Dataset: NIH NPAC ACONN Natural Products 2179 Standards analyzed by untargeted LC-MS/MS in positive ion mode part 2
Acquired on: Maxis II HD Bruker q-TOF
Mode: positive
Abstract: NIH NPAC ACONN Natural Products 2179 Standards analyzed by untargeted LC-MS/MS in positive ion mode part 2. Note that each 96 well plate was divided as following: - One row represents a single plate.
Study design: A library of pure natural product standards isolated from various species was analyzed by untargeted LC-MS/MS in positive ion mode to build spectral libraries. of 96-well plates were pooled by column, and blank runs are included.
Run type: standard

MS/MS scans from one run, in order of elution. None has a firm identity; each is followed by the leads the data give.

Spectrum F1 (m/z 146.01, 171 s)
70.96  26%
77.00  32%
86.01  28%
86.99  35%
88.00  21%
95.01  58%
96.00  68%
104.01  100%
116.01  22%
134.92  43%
Likely inorganic or metal-containing ion. A better scan would help confirm this. (p = 0.74)

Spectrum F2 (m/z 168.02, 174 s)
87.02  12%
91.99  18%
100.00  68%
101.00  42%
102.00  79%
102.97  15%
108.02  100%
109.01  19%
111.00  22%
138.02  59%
Probably not a sample metabolite as such: magnesium adduct ion, MgC5H8N2OS+. (p = 0.67)

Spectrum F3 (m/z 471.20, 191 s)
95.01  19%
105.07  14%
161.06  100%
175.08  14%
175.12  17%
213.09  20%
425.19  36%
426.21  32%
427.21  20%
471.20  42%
[M+H]+ of C26H30O8; probably Limonin, CC1(C)OC2CC(=O)OCC23C1CC(=O)C1(C)C3CCC2(C)C(c3ccoc3)OC(=O)C3OC321 or a near isomer. (p = 0.89).
Candidates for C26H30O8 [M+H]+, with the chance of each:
Limonin, CC1(C)OC2CC(=O)OCC23C1CC(=O)C1(C)C3CCC2(C)C(c3ccoc3)OC(=O)C3OC321, p=35%
CC12COC3C1C(C)(C=CC(=O)O2)C1CCC2(C)C(c4ccoc4)OC(=O)C4OC42C1(C)C3O, p=16%
CC1(C)OC2CCC(=O)OC23C1CC(=O)C1(C)C3CCC2(C)C(c3ccoc3)OC(=O)C3OC321, p=4%
CC1(O)CC2CC(=O)OCC23C1CC(=O)C1(C)C3CCC2(C)C(c3ccoc3)OC(=O)C3OC321, p=4%
not listed, p=41%

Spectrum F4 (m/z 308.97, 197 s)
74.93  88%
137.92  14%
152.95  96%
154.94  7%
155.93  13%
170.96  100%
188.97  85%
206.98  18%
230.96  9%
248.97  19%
Likely inorganic or metal-containing ion. (p = 0.80)

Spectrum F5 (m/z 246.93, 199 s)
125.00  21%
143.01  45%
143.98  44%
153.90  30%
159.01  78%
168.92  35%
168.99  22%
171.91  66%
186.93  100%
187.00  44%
Likely inorganic or metal-containing ion. A better scan would help confirm this. (p = 0.78)

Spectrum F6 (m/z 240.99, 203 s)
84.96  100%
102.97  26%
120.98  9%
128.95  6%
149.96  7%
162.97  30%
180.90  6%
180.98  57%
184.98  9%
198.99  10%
Likely inorganic or metal-containing ion. (p = 0.80)

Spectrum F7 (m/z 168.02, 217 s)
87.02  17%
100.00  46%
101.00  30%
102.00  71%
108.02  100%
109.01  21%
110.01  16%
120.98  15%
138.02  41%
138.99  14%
Probably not a sample metabolite as such: magnesium adduct ion, MgC5H8N2OS+. (p = 0.67)

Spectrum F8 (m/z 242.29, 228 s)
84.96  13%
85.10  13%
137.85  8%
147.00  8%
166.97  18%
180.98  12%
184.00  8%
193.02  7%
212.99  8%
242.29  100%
Tentative composition C16H36N+. A better scan would help confirm this.

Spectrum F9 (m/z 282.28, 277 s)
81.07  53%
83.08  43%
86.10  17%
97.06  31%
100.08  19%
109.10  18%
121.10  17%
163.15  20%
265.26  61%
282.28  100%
Composition C18H36NO+; not identified further. (p = 0.92)

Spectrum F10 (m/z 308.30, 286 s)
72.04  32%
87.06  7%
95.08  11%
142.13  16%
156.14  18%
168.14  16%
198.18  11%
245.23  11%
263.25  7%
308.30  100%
Tentative composition C20H38NO+. This spectrum alone may not be enough to confirm it.

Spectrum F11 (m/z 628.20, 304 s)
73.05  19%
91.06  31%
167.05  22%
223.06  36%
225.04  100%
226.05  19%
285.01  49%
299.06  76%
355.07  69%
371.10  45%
Likely siloxane background ion. (p = 0.95)

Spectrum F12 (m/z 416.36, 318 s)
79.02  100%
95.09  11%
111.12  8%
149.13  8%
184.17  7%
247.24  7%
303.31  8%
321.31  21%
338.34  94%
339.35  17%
Tentative composition C27H46NO2+. A better scan would help confirm this.

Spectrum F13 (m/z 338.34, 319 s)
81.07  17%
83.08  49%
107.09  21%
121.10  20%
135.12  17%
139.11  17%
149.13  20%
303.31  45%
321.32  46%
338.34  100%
Tentative composition C22H44NO+. (p = 0.80)

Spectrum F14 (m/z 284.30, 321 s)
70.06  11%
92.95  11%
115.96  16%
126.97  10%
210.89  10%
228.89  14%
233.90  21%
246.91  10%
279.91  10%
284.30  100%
Tentative composition C18H38NO+.

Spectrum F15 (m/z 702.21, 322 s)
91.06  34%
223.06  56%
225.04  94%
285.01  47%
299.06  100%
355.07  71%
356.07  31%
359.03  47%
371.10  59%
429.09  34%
Likely siloxane background ion. (p = 0.95)
